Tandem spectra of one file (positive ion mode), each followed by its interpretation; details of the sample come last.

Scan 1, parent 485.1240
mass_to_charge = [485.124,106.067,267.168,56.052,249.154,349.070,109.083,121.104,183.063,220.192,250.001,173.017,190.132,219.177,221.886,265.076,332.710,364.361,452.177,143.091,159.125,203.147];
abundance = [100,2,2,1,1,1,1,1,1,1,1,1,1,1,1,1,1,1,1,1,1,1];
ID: Small ions: 159.125 C6H15N4O+, 106.067 C7H8N+. Retention time: 524 s.

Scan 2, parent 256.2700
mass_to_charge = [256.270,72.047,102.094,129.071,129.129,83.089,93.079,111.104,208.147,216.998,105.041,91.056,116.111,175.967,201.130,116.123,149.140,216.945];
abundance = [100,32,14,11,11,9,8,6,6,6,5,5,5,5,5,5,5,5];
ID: No annotation. Retention time: 555 s.

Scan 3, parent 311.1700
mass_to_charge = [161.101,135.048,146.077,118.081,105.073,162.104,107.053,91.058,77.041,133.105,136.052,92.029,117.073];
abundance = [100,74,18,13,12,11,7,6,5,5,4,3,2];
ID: Formula candidates: C17H27O3S+ (78% of fragment height). Under C17H27O3S+: fragments: 161.101 C8H17OS+, 135.048 C5H11O2S+, 133.105 C7H17S+, 107.053 C4H11OS+, 105.073 C5H13S+, 91.058 C4H11S+. Retention time: 557 s.

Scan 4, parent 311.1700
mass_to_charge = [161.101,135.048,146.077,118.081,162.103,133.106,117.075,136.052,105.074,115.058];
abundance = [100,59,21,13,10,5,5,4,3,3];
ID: Formula candidates: C17H27O3S+ (76% of fragment height). Under C17H27O3S+: assigned ions: 161.101 C8H17OS+, 135.048 C5H11O2S+, 133.106 C7H17S+, 117.075 C6H13S+. Retention time: 558 s.

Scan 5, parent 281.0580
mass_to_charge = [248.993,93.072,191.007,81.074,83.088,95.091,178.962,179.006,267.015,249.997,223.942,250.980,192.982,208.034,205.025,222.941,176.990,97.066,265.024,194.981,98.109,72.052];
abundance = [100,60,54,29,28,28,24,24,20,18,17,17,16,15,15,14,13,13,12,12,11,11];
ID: Small ions: 97.066 C6H9O+. Retention time: 561 s.

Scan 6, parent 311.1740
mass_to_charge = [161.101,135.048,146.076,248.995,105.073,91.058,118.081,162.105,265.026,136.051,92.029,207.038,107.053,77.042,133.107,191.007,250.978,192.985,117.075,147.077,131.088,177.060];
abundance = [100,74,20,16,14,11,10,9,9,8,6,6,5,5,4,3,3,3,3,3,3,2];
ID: Ion formula probably C14H23N4O4+. This spectrum alone may not be enough to confirm it. Some main peaks are unassigned, so the spectrum may be mixed. Retention time: 562 s.

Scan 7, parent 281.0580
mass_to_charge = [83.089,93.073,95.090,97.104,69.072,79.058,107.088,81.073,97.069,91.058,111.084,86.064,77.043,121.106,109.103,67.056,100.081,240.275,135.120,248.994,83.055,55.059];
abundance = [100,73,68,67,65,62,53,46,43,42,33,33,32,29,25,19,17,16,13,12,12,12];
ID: Unknown. Retention time: 564 s.

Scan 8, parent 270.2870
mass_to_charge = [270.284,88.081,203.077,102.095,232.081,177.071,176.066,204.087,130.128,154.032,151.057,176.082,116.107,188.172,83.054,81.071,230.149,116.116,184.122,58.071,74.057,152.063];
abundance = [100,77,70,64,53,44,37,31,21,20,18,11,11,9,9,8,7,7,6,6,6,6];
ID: Not annotated. Retention time: 581 s.

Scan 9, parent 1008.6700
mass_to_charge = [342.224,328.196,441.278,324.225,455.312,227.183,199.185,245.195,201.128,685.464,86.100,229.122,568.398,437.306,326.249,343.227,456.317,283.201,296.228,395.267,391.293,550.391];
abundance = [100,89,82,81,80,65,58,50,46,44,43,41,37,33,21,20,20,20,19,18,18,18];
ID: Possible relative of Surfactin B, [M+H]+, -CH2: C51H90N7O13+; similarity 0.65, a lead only. Retention time: 588 s.

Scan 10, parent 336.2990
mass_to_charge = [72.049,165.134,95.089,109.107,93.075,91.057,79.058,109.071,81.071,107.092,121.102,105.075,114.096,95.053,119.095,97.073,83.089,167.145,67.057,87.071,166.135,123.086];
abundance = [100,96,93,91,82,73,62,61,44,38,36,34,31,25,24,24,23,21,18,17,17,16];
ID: Small ions: 121.102 C9H13+. Retention time: 589 s.

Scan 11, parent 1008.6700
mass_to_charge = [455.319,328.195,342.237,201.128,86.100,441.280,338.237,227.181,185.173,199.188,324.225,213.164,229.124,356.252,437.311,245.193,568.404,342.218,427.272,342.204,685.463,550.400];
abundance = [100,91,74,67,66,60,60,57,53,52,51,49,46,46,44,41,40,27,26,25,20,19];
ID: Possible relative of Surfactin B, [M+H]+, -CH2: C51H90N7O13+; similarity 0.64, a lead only. Retention time: 604 s.

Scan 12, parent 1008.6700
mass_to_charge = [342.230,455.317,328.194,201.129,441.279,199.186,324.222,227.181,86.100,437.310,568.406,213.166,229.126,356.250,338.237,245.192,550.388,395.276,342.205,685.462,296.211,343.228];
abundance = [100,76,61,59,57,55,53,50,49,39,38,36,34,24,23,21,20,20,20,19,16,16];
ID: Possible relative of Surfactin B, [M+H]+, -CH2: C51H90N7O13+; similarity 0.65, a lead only. Retention time: 605 s.

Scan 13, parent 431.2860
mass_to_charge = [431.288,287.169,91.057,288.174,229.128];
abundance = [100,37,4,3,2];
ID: Formula candidates: C23H43O5S+ (68% of fragment height). Top candidate: [M+H]+ of C23H42O5S. Under C23H43O5S+: fragments: 287.169 C15H27O3S+, 229.128 C12H21O2S+, 91.057 C4H11S+. Retention time: 620 s.

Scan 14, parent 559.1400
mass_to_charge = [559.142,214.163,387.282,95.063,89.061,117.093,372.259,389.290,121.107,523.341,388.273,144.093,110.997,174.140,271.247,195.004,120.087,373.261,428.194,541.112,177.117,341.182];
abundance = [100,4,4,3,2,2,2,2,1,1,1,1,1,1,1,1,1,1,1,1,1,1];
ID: Small ions: 117.093 C6H13O2+, 89.061 C4H9O2+. Possible markers: 89.061 (polyethylene glycol unit). Retention time: 645 s.

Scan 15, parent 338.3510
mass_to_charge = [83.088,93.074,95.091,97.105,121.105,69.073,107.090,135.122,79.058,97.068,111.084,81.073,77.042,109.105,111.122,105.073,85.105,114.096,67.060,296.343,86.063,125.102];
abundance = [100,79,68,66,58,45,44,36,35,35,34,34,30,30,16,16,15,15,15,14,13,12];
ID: No confident match or formula. Retention time: 649 s.

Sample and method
Organism: Bacillus velezensis and Burkholderia glumae
Acquired on: Xevo G2 Q-Tof
Preparation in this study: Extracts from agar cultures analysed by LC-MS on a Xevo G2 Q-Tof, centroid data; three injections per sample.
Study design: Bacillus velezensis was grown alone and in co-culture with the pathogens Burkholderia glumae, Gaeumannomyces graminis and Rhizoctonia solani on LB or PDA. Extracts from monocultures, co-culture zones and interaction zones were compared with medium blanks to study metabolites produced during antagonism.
Setting: interaction zone
Treatment: co-culture with B. glumae
Dataset: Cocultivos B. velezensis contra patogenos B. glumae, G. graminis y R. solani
